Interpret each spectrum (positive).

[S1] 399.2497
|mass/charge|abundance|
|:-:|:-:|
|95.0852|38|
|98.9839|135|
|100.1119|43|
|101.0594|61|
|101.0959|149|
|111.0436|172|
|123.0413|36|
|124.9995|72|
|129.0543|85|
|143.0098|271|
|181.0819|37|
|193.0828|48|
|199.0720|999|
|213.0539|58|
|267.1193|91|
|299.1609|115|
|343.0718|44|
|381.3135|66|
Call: Likely Tri(butoxyethyl)phosphate, CCCCOCCOP(=O)(OCCOCCCC)OCCOCCCC or a close isomer (C18H39O7P, [M+H]+). Likely class: Organic phosphoric acids and derivatives. Estimated probability 0.87. RT 4679 s.
Peak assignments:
  98.9839: H4O4P+
  101.0594: C5H9O2+
  101.0959: C6H13O+
  111.0436: C6H7O2+
  124.9995: C2H6O4P+
  129.0543: C6H9O3+
  143.0098: C2H8O5P+
  199.0720: C6H16O5P+
  299.1609: C12H28O6P+ loss of C6H12O
Possible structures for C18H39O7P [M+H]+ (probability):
  Tri(butoxyethyl)phosphate, CCCCOCCOP(=O)(OCCOCCCC)OCCOCCCC, p=44%
  something else, p=56%

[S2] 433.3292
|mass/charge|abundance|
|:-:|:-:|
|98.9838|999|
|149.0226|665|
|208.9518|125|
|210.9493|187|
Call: Ion formula probably C27H45O4+. Much of the strong signal is not assigned to this ion. RT 4683 s.

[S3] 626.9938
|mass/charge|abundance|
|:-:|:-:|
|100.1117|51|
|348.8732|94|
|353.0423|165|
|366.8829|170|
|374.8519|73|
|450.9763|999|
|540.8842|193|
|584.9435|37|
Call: Likely inorganic or metal-containing ion. Estimated probability 0.80. RT 4785 s.

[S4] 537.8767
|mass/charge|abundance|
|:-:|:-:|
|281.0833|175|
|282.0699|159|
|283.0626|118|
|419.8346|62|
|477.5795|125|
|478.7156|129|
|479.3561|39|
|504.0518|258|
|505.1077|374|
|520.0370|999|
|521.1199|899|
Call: Likely inorganic or metal-containing ion. This scan alone may not settle the call. Estimated probability 0.78. RT 4695 s.

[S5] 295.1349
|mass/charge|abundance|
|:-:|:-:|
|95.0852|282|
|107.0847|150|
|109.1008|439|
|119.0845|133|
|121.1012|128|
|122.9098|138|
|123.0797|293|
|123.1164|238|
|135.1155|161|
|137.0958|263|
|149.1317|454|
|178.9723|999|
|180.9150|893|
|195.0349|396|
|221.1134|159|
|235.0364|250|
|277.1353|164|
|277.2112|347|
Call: By mass alone: 149.1317 C11H17+, 137.0958 C9H13O+, 135.1155 C10H15+, 123.1164 C9H15+, 121.1012 C9H13+, 119.0845 C9H11+, 109.1008 C8H13+, 107.0847 C8H11+, 95.0852 C7H11+. RT 4773 s.

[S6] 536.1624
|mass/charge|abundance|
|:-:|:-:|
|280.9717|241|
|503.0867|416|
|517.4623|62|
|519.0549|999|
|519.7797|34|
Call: Likely siloxane background ion. This scan alone may not settle the call. Estimated probability 0.93. RT 4785 s.

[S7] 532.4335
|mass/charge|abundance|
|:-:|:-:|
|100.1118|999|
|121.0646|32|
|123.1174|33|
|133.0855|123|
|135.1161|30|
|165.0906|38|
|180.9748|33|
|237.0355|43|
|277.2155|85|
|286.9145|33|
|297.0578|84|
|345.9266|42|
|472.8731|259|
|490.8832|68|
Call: By mass alone: 100.1118 C6H14N+. Candidate ion formulas, none certain: C33H58NO4+ 0.44. RT 4729 s.

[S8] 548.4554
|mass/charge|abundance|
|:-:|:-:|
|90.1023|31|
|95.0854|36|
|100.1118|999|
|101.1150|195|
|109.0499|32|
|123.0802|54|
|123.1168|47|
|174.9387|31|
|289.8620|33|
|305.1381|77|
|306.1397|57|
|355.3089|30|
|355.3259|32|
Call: By mass alone: 123.0802 C8H11O+, 100.1118 C6H14N+. Candidate ion formulas, none certain: C36H58N3O+ 0.13. RT 4686 s.

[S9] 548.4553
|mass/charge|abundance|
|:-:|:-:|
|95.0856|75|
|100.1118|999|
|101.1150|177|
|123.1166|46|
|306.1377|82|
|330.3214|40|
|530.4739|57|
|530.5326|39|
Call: By mass alone: 100.1118 C6H14N+, 95.0856 C7H11+. Candidate ion formulas, none certain: C36H58N3O+ 0.14. RT 4749 s.

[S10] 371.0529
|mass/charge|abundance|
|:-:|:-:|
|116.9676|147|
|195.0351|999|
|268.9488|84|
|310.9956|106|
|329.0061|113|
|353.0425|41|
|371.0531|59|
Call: Likely metal adduct ion. Estimated probability 0.78. RT 4737 s.

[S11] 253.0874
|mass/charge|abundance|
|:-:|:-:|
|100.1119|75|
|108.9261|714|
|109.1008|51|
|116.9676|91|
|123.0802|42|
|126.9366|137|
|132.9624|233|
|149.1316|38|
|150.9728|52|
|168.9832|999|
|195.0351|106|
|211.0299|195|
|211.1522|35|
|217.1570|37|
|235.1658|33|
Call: By mass alone: 109.1008 C8H13+. RT 4713 s.

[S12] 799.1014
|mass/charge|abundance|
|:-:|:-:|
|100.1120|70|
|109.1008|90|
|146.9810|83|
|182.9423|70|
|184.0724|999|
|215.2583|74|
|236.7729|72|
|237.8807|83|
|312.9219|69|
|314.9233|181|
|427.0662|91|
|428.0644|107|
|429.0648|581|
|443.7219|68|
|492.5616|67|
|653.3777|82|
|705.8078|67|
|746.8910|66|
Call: By mass alone: 109.1008 C8H13+, 100.1120 C6H14N+. RT 4719 s.

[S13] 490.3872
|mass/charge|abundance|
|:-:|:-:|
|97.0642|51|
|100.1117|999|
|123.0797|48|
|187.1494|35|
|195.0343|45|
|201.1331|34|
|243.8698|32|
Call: Ion formula probably C30H52NO4+. This scan alone may not settle the call. Estimated probability 0.76. RT 4791 s.
Peak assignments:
  97.0642: C6H9O+
  100.1117: C6H14N+
  123.0797: C8H11O+

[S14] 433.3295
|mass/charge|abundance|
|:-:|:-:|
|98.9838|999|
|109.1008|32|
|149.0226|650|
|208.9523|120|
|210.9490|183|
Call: Ion formula probably C27H45O4+. Much of the strong signal is not assigned to this ion. RT 4744 s.

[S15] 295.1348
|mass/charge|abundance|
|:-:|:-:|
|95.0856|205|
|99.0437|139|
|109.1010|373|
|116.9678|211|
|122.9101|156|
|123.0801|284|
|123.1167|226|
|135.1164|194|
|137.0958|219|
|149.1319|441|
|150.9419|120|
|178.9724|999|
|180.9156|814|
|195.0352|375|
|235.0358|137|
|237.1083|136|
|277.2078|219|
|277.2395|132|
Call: Likely siloxane background ion. This scan alone may not settle the call. Estimated probability 0.93. RT 4710 s.

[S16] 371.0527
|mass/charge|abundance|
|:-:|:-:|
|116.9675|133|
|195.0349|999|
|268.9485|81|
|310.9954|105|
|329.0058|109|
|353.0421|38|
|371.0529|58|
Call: Likely metal adduct ion. Estimated probability 0.78. RT 4677 s.

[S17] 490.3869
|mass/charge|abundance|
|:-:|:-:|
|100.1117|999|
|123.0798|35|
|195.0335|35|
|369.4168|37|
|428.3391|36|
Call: Ion formula probably C30H52NO4+. This scan alone may not settle the call. Estimated probability 0.83. RT 4731 s.
Peak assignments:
  100.1117: C6H14N+

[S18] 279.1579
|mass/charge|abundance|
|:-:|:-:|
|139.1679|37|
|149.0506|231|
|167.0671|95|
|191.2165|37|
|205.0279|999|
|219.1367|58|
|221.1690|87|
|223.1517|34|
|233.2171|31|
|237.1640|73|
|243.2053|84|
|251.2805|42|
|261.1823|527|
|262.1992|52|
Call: Ion formula C16H23O4+; adduct and structure open. This scan alone may not settle the call. Much of the strong signal is not assigned to this ion. RT 4689 s.

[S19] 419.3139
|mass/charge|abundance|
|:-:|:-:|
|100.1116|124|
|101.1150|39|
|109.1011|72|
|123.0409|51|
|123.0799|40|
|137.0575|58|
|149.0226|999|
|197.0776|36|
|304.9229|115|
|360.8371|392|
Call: [M+H]+ of C26H42O4; a weak lead is Diisononyl phthalate, CC(C)CCCCCCOC(=O)c1ccccc1C(=O)OCCCCCCC(C)C or something close to it. Estimated probability 0.55. RT 4709 s.
Peak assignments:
  109.1011: C8H13+
  149.0226: C8H5O3+
Possible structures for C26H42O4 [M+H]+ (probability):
  Diisononyl phthalate, CC(C)CCCCCCOC(=O)c1ccccc1C(=O)OCCCCCCC(C)C, p=50%
  something else, p=50%

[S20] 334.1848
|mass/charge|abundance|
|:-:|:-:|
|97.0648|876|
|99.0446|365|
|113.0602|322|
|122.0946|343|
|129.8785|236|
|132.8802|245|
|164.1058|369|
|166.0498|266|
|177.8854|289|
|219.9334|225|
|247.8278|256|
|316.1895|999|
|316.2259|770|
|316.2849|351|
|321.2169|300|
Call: By mass alone: 113.0602 C6H9O2+, 99.0446 C5H7O2+, 97.0648 C6H9O+. RT 4741 s.

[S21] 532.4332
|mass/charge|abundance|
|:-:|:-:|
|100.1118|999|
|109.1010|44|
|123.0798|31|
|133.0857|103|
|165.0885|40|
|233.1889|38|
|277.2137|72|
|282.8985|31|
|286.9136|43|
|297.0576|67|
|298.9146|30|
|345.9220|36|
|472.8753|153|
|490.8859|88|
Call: By mass alone: 133.0857 C6H13O3+, 100.1118 C6H14N+. Candidate ion formulas, none certain: C33H58NO4+ 0.43. RT 4668 s.

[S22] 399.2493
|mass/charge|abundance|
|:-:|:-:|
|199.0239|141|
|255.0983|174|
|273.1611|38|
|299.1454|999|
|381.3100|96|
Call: Ion formula C18H40O7P+; adduct and structure open. This scan alone may not settle the call. Much of the strong signal is not assigned to this ion. RT 4789 s.

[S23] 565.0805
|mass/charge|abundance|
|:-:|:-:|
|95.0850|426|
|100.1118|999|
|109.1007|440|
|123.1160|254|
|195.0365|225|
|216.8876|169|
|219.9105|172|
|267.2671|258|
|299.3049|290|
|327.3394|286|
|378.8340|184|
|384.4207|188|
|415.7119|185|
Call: By mass alone: 123.1160 C9H15+, 109.1007 C8H13+, 100.1118 C6H14N+, 95.0850 C7H11+. RT 4681 s.

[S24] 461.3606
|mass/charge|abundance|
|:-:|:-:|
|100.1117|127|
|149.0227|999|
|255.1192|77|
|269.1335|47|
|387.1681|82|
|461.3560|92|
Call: Likely formula C29H48O4 ([M+H]+, ion C29H49O4+). Likely class: Benzene and substituted derivatives. Estimated probability 0.92. RT 4767 s.
Peak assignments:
  149.0227: C8H5O3+
  461.3560: C29H49O4+ precursor
Possible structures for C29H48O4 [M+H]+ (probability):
  1-O-decyl 2-O-undecyl benzene-1,2-dicarboxylate, CCCCCCCCCCCOC(=O)c1ccccc1C(=O)OCCCCCCCCCC, p=16%
  2-henicosoxycarbonylbenzoic acid, CCCCCCCCCCCCCCCCCCCCCOC(=O)c1ccccc1C(=O)O, p=10%
  2-O-heptan-2-yl 1-O-tetradecyl benzene-1,2-dicarboxylate, CCCCCCCCCCCCCCOC(=O)c1ccccc1C(=O)OC(C)CCCCC, p=3%
  something else, p=71%

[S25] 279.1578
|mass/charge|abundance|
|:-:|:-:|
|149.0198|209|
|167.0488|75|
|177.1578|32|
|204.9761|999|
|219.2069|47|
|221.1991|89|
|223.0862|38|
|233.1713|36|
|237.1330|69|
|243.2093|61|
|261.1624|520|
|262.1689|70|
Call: Ion formula C16H23O4+; adduct and structure open. This scan alone may not settle the call. Much of the strong signal is not assigned to this ion. RT 4752 s.

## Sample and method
Organism: Mus musculus
MS platform: LTQ Orbitrap Velos Pro
Method: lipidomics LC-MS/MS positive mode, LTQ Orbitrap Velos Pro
Time: 2 days
Material: lung
Study: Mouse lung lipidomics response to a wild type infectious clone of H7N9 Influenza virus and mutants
Tags: omics, lipidomics, H7N9
Repository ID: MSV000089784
